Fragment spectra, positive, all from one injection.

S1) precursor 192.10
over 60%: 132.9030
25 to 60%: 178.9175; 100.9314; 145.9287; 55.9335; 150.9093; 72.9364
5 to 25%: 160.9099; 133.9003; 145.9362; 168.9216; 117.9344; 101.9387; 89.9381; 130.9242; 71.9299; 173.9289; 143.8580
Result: Likely inorganic or metal-containing ion. Retention time: 1197 s.

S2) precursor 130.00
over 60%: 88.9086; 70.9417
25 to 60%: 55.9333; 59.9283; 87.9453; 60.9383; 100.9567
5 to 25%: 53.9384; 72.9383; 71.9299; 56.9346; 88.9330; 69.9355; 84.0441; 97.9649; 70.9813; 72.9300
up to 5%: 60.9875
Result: Likely inorganic or metal-containing ion. Retention time: 1198 s.

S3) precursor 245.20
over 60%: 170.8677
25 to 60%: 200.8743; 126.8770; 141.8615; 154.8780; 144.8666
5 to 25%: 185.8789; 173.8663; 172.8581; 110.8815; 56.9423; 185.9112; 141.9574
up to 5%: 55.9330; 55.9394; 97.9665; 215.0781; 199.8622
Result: Likely inorganic or metal-containing ion. A better scan would help confirm this. Retention time: 1199 s.

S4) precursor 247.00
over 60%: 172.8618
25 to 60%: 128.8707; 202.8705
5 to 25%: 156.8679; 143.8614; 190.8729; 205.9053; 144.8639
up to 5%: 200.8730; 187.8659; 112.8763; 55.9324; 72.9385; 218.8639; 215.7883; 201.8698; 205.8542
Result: Likely inorganic or metal-containing ion. Retention time: 1199 s.

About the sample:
Sample origin: Mus musculus
Mass spectrometer: ABI Sciex 5600 TripleTOF
Genotype: Ahr heterozygous (Ahr+/-)
Treatment: none (chow diet)
Material: serum
Sample: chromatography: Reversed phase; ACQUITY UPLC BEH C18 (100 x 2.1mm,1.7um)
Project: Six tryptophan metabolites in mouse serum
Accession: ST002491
